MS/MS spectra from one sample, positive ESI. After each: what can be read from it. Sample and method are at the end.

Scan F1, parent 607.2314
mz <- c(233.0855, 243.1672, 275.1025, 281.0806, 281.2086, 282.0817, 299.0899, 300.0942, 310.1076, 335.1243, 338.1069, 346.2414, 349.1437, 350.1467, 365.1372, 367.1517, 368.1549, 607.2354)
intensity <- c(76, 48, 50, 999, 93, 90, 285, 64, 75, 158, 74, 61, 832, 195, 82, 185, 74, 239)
ann <- c(NA, NA, NA, NA, NA, NA, NA, NA, NA, "C19H20NaO4+", NA, NA, NA, NA, NA, "C20H24NaO5+", NA, "C35H36NaO8+ precursor")
Call: Best ion formula, uncertain: C35H36NaO8+. Confidence 0.53. It comes off at 8.3 min.

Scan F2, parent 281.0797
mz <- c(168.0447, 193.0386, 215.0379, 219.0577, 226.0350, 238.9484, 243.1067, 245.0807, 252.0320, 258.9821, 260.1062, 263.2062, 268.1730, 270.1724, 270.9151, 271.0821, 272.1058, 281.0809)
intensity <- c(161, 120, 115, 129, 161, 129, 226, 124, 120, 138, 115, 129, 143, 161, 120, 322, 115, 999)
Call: Best ion formula, uncertain: C15H14NaO4+. Another ion of the same compound would help confirm this. Much of the strong signal is not assigned to this ion. It comes off at 8.4 min.

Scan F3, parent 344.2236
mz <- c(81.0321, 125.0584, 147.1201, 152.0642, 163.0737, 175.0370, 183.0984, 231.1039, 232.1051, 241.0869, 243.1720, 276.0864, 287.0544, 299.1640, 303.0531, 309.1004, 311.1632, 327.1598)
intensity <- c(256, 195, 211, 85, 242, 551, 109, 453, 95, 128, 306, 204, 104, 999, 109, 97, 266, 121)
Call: The ion is C21H30NO3+. This scan alone may not settle the call. It comes off at 8.2 min.

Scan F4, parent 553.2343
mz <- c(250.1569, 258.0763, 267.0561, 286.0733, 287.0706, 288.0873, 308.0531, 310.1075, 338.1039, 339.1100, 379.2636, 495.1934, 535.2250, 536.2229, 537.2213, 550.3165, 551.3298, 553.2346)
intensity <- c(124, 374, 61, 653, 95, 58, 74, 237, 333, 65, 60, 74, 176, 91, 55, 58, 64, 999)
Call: Losses from the precursor: H2O to 535.2250. Candidate ion formulas, none certain: C30H37N2O6S+ 0.09. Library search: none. It comes off at 8.5 min.

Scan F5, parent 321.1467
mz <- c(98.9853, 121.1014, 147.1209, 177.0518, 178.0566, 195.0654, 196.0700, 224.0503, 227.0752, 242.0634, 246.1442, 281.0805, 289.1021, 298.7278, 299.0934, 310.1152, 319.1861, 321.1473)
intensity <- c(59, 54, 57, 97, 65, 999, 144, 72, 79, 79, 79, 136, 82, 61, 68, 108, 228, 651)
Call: Best ion formula, uncertain: C19H22NaO3+. Another ion of the same compound would help confirm this. Much of the strong signal is not assigned to this ion. It comes off at 8.3 min.

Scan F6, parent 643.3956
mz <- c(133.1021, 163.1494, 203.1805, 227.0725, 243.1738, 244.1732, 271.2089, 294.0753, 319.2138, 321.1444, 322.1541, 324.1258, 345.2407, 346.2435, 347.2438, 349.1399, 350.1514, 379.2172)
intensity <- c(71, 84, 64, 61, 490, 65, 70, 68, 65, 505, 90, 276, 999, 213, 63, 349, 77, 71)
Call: By mass alone: 163.1494 C12H19+, 133.1021 C10H13+. No confident formula. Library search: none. It comes off at 8.3 min.

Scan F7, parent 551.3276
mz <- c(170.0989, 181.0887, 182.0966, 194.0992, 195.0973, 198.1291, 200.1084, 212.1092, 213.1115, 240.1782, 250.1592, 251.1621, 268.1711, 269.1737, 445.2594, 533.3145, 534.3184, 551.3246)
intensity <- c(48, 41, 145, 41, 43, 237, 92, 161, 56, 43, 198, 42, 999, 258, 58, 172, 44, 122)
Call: Candidate ion formulas, none certain: C28H47N4O5S+ 0.10. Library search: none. It comes off at 7.9 min.

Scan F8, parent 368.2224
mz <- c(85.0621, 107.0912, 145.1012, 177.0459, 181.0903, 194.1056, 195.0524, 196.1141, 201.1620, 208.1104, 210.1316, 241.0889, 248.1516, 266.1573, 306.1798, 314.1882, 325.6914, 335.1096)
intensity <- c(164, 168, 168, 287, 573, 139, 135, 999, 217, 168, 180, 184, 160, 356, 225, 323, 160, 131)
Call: Best ion formula, uncertain: C23H30NO3+. Much of the strong signal is not assigned to this ion. It comes off at 8.5 min.

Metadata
Organism: Citrus sinensis
Acquired on: maXis 4G
Preparation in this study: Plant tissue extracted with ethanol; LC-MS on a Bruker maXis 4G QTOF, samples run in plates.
Health: Survivor
Material: Roots
Strain: Hamlin
Genotype: rootstock: Swingle
Hlb disease rating: 1
Study: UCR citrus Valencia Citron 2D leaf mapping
